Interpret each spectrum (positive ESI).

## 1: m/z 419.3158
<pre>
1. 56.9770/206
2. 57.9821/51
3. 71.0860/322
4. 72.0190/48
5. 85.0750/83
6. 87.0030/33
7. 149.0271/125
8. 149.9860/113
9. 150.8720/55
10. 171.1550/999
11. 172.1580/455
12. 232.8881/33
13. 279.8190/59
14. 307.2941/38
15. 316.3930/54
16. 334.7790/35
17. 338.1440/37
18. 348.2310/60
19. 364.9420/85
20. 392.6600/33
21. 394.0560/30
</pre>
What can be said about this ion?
Ion formula probably C26H43O4+. Some main peaks are unassigned, so the spectrum may be mixed. RT 3513 s.

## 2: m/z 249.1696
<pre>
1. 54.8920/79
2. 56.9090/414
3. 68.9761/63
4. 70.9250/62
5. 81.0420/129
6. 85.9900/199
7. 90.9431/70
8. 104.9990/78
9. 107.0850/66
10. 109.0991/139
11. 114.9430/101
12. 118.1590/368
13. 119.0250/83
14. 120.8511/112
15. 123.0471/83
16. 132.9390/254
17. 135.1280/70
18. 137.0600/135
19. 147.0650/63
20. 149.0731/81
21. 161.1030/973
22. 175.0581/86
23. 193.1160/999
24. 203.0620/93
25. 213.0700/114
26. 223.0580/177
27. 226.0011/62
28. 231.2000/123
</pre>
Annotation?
Unassigned. RT 3513 s.

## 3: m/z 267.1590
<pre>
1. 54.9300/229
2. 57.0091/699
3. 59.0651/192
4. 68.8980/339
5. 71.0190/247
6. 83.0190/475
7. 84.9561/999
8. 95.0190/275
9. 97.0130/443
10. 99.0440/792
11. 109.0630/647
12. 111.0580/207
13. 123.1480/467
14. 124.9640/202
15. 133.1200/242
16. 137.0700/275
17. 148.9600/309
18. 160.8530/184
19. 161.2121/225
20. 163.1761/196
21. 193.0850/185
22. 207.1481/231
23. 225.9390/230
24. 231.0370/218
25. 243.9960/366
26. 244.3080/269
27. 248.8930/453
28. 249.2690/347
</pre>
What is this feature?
Ion formula probably C15H23O4+. Some main peaks are unassigned, so the spectrum may be mixed. RT 3512 s.

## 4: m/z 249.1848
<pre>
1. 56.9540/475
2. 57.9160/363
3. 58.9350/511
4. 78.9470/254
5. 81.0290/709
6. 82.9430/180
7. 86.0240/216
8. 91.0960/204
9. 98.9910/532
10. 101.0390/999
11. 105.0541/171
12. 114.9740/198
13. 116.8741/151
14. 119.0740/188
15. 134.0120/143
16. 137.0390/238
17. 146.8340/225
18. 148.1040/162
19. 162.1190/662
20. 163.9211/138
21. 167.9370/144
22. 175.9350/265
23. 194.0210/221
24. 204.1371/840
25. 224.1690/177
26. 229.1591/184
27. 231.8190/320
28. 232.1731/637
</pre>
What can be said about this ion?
Ion formula probably C16H25O2+. Some main peaks are unassigned, so the spectrum may be mixed. RT 3512 s.

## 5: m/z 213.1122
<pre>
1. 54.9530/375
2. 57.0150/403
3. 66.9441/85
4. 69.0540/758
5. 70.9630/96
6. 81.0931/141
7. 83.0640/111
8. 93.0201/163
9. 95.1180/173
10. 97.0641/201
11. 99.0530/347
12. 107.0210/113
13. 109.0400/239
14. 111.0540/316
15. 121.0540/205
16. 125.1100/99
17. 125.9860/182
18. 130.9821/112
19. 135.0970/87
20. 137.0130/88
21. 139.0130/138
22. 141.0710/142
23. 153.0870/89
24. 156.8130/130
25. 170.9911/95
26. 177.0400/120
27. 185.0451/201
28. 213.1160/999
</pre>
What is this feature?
Unassigned. RT 3513 s.

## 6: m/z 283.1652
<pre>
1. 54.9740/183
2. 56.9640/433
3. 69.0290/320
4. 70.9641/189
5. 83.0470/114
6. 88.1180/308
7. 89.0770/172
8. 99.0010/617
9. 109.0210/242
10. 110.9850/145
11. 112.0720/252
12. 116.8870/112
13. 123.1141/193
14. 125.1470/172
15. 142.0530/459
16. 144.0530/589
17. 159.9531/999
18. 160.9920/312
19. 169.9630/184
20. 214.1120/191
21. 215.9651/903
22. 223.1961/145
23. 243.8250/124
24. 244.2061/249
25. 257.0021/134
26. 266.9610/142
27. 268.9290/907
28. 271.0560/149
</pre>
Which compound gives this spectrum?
Ion formula probably C14H23N2O4+. This scan alone may not settle the call. Some main peaks are unassigned, so the spectrum may be mixed. RT 3513 s.

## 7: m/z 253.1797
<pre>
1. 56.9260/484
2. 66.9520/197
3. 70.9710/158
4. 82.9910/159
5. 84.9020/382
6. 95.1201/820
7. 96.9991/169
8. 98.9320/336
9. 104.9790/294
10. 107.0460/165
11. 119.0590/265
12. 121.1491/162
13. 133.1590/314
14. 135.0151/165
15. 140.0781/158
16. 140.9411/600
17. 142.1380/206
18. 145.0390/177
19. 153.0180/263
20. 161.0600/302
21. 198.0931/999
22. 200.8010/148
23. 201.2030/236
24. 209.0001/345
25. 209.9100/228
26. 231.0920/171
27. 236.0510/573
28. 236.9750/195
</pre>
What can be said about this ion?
Ion formula probably C15H25O3+. Some main peaks are unassigned, so the spectrum may be mixed. RT 3512 s.

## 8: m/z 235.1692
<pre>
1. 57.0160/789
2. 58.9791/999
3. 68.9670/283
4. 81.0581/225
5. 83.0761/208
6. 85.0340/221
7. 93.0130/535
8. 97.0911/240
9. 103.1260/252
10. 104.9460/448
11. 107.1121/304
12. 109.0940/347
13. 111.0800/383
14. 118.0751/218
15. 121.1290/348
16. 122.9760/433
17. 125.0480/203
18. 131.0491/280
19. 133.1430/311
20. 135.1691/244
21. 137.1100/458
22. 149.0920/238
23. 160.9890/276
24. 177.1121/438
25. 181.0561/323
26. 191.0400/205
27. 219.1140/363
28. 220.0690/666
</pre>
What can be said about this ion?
Ion formula probably C15H23O2+. Some main peaks are unassigned, so the spectrum may be mixed. RT 3513 s.

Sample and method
Organism or sample type: Homo sapiens
Mass spectrometer: Orbitrap Eclipse
Sample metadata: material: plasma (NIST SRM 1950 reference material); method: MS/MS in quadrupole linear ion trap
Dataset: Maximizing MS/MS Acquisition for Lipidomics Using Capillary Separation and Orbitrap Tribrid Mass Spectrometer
